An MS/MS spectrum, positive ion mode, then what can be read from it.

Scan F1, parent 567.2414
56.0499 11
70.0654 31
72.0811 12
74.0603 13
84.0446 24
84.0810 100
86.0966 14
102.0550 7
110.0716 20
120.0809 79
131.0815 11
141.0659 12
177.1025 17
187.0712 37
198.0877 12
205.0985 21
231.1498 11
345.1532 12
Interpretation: By mass alone: 141.0659 C6H9N2O2+, 131.0815 C5H11N2O2+, 120.0809 C8H10N+, 110.0716 C5H8N3+, 102.0550 C4H8NO2+, 86.0966 C5H12N+, 84.0810 C5H10N+, 84.0446 C4H6NO+, 74.0603 C3H8NO+, 72.0811 C4H10N+, 70.0654 C4H8N+, 56.0499 C3H6N+. Retention 0.6 min.

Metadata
Source: Mus musculus
MS platform: Q Exactive
Study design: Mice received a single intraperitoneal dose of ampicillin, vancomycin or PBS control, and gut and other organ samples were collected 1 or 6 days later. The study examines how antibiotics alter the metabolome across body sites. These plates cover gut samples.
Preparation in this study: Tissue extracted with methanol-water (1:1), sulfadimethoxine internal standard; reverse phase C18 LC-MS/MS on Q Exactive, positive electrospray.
Sample: extract: methanol-water (1:1); material: jejunum; method: reverse phase C18, positive ESI, Q Exactive
Title: ABX 3D Mouse Plates 1-16
